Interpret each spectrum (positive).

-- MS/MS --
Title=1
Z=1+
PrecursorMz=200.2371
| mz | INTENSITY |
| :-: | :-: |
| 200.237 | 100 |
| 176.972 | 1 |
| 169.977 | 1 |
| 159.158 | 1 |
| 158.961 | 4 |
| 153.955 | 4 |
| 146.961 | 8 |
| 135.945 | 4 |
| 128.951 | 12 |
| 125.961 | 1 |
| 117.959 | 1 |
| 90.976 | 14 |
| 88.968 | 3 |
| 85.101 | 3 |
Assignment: Best ion formula, uncertain: C13H30N+. The call may need more than this one scan. Eluted at 9.3 min.

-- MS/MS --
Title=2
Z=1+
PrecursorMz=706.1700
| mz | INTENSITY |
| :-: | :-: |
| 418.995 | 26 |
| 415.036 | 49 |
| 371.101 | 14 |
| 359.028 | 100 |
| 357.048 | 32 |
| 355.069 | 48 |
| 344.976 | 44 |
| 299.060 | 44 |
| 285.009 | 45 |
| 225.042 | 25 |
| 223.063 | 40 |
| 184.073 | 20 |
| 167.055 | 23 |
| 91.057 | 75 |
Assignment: Reads as siloxane background ion. Confidence 0.95. Eluted at 11.0 min.

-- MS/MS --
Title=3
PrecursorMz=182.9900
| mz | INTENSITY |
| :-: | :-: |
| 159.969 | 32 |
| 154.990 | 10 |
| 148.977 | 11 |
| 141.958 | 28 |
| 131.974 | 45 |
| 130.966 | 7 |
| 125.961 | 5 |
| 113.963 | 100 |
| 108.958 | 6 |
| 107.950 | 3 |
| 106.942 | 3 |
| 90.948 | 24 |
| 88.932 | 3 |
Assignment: Reads as inorganic or metal-containing ion. Confidence 0.80. Eluted at 9.7 min.

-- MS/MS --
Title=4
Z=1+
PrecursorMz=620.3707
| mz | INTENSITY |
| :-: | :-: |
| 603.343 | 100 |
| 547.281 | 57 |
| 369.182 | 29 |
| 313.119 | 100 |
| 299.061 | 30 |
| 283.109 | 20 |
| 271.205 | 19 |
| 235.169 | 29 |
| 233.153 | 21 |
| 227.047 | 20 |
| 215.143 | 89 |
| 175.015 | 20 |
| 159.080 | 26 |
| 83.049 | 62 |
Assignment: Losses from the precursor: NH3 to 603.343. Small ions: 83.049 C5H7O+. Eluted at 11.1 min.

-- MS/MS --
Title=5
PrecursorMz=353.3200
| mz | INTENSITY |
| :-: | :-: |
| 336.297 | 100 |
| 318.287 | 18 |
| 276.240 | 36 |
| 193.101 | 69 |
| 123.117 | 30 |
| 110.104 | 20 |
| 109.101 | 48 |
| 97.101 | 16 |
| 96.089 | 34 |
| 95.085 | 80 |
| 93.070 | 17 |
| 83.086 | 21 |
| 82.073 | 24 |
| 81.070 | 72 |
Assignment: Small ions: 123.117 C9H15+, 109.101 C8H13+, 97.101 C7H13+, 95.085 C7H11+, 93.070 C7H9+, 83.086 C6H11+, 81.070 C6H9+. Eluted at 11.1 min.

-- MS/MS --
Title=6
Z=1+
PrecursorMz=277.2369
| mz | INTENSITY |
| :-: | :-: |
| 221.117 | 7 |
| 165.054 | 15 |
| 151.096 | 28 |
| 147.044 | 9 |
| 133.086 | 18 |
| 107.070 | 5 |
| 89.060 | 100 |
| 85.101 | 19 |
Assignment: [M+H]+ of C15H32O4; best candidate, uncertain: 2-[2-(2-nonoxyethoxy)ethoxy]ethanol, CCCCCCCCCOCCOCCOCCO. Class: Organooxygen compounds. Confidence 0.62. Eluted at 10.0 min.
Ranked candidates for C15H32O4 [M+H]+: 2-[2-(2-nonoxyethoxy)ethoxy]ethanol, CCCCCCCCCOCCOCCOCCO 62% | something else 38%
Assigned peaks: 85.101 = C6H13+ (loss of C9H20O4) | 107.070 = C4H11O3+ (loss of C11H22O) | 151.096 = C6H15O4+ (loss of C9H18)

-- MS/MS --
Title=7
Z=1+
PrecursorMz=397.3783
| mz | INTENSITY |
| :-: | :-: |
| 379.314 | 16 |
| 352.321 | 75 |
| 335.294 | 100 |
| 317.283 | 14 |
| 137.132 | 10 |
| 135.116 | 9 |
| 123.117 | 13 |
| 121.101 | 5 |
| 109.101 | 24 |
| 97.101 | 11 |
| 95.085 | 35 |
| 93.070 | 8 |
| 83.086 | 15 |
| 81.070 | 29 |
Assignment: Formula candidates: C24H49N2O2+ (74% of fragment height). Losses from the precursor: C2H7N to 352.321. Small ions: 137.132 C10H17+, 135.116 C10H15+, 123.117 C9H15+, 121.101 C9H13+, 109.101 C8H13+, 97.101 C7H13+, 95.085 C7H11+, 93.070 C7H9+, 83.086 C6H11+, 81.070 C6H9+. Eluted at 11.0 min.

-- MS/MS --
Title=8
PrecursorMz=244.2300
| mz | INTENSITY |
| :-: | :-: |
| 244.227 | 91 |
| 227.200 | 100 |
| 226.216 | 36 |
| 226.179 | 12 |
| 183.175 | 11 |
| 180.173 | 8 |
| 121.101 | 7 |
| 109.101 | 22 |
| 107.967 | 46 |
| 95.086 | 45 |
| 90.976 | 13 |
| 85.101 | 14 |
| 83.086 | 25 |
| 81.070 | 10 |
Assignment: Unknown. Eluted at 9.8 min.

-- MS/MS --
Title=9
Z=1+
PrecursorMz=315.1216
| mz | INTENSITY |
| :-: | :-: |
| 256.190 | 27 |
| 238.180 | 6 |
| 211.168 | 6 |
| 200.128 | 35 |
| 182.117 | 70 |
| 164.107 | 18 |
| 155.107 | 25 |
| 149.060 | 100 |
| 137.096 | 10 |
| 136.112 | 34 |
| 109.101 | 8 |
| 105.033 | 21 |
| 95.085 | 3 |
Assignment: Likely Diethylene glycol dibenzoate, O=C(OCCOCCOC(=O)c1ccccc1)c1ccccc1 (C18H18O5, [M+H]+). Much of the strong signal is not assigned to this ion. Eluted at 9.9 min.

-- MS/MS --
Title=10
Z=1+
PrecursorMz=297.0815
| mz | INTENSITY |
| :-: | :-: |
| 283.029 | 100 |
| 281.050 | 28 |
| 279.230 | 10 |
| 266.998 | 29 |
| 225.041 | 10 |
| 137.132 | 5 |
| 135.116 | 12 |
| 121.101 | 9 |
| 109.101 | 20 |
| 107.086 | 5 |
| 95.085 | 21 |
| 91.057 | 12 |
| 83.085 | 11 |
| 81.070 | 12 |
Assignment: Reads as metal adduct ion. Confidence 0.80. Eluted at 10.9 min.

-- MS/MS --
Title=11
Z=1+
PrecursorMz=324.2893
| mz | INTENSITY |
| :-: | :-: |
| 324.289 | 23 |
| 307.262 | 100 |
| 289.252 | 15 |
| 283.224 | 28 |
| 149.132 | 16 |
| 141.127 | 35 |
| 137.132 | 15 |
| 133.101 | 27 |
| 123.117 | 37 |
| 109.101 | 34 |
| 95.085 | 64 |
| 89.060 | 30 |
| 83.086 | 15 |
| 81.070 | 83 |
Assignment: Ion C20H38NO2+, likely [M+NH4]+ of C20H34O2; structure open. Confidence 0.80. Eluted at 10.6 min.
Assigned peaks: 81.070 = C6H9+ | 83.086 = C6H11+ | 95.085 = C7H11+ | 109.101 = C8H13+ | 123.117 = C9H15+ | 133.101 = C10H13+ (loss of C10H25NO2) | 137.132 = C10H17+ (loss of C10H21NO2) | 141.127 = C9H17O+ (loss of C11H21NO) | 149.132 = C11H17+ (loss of C9H21NO2) | 289.252 = C20H33O+ (loss of H2O + NH3) | 307.262 = C20H35O2+ (loss of NH3) | 324.289 = C20H38NO2+ precursor

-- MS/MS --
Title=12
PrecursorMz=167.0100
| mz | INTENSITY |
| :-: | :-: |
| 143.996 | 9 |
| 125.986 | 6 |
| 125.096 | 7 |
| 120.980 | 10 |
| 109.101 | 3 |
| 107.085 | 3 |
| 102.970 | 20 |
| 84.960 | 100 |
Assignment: Likely calcium adduct ion: CaC3H8N2O2Na+. Confidence 0.86. Eluted at 9.9 min.

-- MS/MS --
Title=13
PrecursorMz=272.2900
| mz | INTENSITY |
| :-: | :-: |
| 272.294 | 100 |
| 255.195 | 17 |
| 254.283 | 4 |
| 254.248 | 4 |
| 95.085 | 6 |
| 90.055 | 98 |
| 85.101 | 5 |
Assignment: Unknown. Eluted at 10.1 min.

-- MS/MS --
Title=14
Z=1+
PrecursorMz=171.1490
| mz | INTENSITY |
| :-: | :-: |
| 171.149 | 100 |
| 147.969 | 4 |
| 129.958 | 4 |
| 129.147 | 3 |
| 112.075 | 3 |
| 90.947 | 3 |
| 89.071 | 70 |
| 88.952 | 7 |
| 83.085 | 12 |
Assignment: Ion C9H19N2O+, likely [M+H]+ of C9H18N2O; structure open. Confidence 0.79. Eluted at 9.9 min.
Assigned peaks: 83.085 = C6H11+ (loss of C3H8N2O) | 89.071 = C3H9N2O+ (loss of C6H10) | 112.075 = C6H10NO+ (loss of C3H9N) | 171.149 = C9H19N2O+ precursor

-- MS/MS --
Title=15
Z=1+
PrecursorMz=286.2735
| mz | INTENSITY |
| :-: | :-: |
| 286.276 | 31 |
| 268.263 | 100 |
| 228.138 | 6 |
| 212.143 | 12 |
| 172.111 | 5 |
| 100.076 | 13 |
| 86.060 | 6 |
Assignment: Ion C17H36NO2+, likely [M+H]+ of C17H35NO2; structure open. Confidence 0.87. Eluted at 9.6 min.
Assigned peaks: 86.060 = C4H8NO+ | 100.076 = C5H10NO+ (loss of C12H26O) | 268.263 = C17H34NO+ (loss of H2O) | 286.276 = C17H36NO2+ precursor

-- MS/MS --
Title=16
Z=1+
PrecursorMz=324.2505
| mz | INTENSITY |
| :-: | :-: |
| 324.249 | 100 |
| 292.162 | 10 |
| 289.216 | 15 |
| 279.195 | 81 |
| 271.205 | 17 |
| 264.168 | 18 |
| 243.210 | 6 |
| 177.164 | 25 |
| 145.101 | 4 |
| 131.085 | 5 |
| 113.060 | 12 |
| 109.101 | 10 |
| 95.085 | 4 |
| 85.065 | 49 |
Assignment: Small ions: 113.060 C6H9O2+, 109.101 C8H13+, 85.065 C5H9O+. Eluted at 10.1 min.

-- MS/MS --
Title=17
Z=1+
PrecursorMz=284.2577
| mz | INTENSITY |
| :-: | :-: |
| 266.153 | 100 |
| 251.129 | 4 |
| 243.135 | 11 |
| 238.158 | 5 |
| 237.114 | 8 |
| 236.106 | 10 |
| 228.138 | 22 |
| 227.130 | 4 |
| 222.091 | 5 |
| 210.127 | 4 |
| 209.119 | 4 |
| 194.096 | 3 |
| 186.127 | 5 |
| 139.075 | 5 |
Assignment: The ion is C17H34NO2+. This scan alone may not settle the call. Eluted at 10.2 min.

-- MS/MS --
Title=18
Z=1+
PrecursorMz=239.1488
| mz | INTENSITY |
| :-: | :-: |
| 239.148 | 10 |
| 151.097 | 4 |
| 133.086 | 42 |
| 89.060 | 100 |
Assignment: [M+H]+ of C10H22O6; probably pentaethylene glycol, OCCOCCOCCOCCOCCO or a near isomer. Class: Organooxygen compounds. Confidence 0.84. Eluted at 10.0 min.
Ranked candidates for C10H22O6 [M+H]+: pentaethylene glycol, OCCOCCOCCOCCOCCO 45% | something else 55%
Assigned peaks: 89.060 = C4H9O2+ (loss of C6H14O4) | 133.086 = C6H13O3+ (loss of C4H10O3) | 151.097 = C6H15O4+ (loss of C4H8O2) | 239.148 = C10H23O6+ precursor

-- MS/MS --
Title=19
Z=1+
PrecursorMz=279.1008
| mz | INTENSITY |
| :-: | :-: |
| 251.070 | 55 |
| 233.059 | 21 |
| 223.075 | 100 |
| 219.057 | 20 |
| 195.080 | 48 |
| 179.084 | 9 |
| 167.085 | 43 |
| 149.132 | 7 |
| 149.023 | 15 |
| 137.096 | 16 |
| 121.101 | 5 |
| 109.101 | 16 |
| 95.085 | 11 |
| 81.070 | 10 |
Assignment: Formula candidates: C18H15O3+ (82% of fragment height); C10H19N2O5S+ (94% of fragment height). Losses from the precursor: C2H4 to 251.070, C2H6O to 233.059. Small ions: 137.096 C9H13O+, 109.101 C8H13+, 95.085 C7H11+, 81.070 C6H9+. Eluted at 10.2 min.

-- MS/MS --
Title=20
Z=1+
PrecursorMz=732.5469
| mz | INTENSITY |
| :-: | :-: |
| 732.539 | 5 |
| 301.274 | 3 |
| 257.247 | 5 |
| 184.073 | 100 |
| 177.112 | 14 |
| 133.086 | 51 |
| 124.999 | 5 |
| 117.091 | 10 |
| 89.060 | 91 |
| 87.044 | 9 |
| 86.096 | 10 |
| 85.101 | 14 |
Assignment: Small ions: 133.086 C6H13O3+, 117.091 C6H13O2+, 89.060 C4H9O2+, 87.044 C4H7O2+, 86.096 C5H12N+, 85.101 C6H13+. Commonly read as 133.086 (polyethylene glycol unit), 89.060 (polyethylene glycol unit), though other structures fit. Eluted at 10.8 min.

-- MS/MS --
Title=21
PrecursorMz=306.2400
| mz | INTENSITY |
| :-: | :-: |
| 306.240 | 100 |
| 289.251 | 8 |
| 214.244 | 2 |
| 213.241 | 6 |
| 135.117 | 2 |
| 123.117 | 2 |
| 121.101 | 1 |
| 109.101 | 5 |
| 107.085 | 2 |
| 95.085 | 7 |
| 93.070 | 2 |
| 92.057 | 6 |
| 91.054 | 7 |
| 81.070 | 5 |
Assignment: The ion is C17H33NNaO2+. This ion alone may not settle the call. Confidence 0.97. Eluted at 10.2 min.
Assigned peaks: 81.070 = C6H9+ | 91.054 = C7H7+ | 93.070 = C7H9+ | 95.085 = C7H11+ | 107.085 = C8H11+ (loss of C9H22NNaO2) | 109.101 = C8H13+ (loss of C9H20NNaO2) | 121.101 = C9H13+ (loss of C8H20NNaO2) | 123.117 = C9H15+ (loss of C8H18NNaO2) | 135.117 = C10H15+ (loss of C7H18NNaO2) | 306.240 = C17H33NNaO2+ precursor

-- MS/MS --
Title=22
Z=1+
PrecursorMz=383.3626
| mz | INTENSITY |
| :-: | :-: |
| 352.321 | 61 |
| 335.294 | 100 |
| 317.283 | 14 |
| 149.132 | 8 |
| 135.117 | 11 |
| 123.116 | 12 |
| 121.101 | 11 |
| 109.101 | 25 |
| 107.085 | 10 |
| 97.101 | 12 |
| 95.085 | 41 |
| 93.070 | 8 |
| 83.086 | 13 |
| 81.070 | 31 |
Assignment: Formula candidates: C23H47N2O2+ (77% of fragment height). Losses from the precursor: CH5N to 352.321. Small ions: 149.132 C11H17+, 135.117 C10H15+, 123.116 C9H15+, 121.101 C9H13+, 109.101 C8H13+, 107.085 C8H11+, 97.101 C7H13+, 95.085 C7H11+, 93.070 C7H9+, 83.086 C6H11+, 81.070 C6H9+. Eluted at 11.0 min.

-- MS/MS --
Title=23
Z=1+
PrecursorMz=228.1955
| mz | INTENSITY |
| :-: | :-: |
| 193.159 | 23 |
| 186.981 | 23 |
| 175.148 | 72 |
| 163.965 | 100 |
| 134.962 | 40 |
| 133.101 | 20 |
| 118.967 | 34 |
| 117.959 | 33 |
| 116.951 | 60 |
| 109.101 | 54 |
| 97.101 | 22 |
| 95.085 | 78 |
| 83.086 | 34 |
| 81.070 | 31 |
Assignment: The ion is C13H26NO2+. Confidence 0.99. Eluted at 9.9 min.
Assigned peaks: 81.070 = C6H9+ (loss of C7H17NO2) | 83.086 = C6H11+ (loss of C7H15NO2) | 95.085 = C7H11+ (loss of C6H15NO2) | 97.101 = C7H13+ (loss of C6H13NO2) | 109.101 = C8H13+ (loss of C5H13NO2) | 133.101 = C10H13+ (loss of C3H13NO2) | 175.148 = C13H19+ (loss of 2 H2O + NH3) | 193.159 = C13H21O+ (loss of H2O + NH3)

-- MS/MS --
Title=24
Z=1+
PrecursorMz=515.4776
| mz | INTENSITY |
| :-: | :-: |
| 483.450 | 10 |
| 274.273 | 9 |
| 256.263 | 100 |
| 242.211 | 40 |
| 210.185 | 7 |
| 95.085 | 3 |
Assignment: Best ion formula, uncertain: C30H63N2O4+. Confidence 0.84. Eluted at 10.3 min.
Assigned peaks: 210.185 = C13H24NO+ | 242.211 = C14H28NO2+ | 256.263 = C16H34NO+ | 274.273 = C16H36NO2+ | 483.450 = C29H59N2O3+ (loss of CH4O)

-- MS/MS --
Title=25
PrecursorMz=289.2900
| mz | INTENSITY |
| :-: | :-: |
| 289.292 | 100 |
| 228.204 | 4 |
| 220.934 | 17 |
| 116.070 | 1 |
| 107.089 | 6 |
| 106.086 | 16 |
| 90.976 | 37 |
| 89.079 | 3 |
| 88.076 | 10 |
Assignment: Small ions: 88.076 C4H10NO+. Eluted at 9.2 min.

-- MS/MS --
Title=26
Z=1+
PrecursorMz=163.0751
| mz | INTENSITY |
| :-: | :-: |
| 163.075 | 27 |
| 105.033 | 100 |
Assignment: The ion is C10H11O2+. This scan alone may not settle the call. Confidence 0.98. Eluted at 10.4 min.
Ranked candidates for C10H10O2 [M+H]+: Allyl benzoate, C=CCOC(=O)c1ccccc1 34% | Benzoylacetone, CC(=O)CC(=O)c1ccccc1 9% | cyclopropyl benzoate, O=C(OC1CC1)c1ccccc1 5% | something else 52%
Assigned peaks: 105.033 = C7H5O+ (loss of C3H6O) | 163.075 = C10H11O2+ precursor

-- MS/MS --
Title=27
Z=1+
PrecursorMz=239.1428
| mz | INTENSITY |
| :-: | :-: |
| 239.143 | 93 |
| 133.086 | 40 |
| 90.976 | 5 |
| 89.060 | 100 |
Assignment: Formula candidates: C9H23N2O3S+ (73% of fragment height). Small ions: 133.086 C6H13O3+, 89.060 C4H9O2+. Commonly read as 133.086 (polyethylene glycol unit), 89.060 (polyethylene glycol unit), though other structures fit. Eluted at 9.8 min.

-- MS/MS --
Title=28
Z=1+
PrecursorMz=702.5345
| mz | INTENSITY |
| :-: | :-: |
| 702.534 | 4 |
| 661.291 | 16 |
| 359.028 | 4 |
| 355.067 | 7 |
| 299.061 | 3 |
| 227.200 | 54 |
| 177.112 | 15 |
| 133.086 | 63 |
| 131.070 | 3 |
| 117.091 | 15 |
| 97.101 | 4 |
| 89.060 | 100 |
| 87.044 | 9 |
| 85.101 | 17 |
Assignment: Ion C35H76NO12+, likely [M+NH4]+ of C35H72O12; structure open. Confidence 0.77. Eluted at 11.0 min.
Ranked candidates for C35H72O12 [M+NH4]+: CCCCCCCCCCCCCOCCOCCOCCOCCOCCOCCOCCOCCOCCOCCOCCO 47% | CC(C)CCCCCCCCCCOCCOCCOCCOCCOCCOCCOCCOCCOCCOCCOCCO 4% | something else 49%
Assigned peaks: 85.101 = C6H13+ | 87.044 = C4H7O2+ | 89.060 = C4H9O2+ | 97.101 = C7H13+ | 117.091 = C6H13O2+ | 133.086 = C6H13O3+ | 177.112 = C8H17O4+ | 227.200 = C14H27O2+ | 702.534 = C35H76NO12+ precursor

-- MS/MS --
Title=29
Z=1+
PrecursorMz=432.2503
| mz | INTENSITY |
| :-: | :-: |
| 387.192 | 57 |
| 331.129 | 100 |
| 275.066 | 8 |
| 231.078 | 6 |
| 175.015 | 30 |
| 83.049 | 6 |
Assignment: Losses from the precursor: C2H7N to 387.192. Small ions: 83.049 C5H7O+. Eluted at 9.5 min.
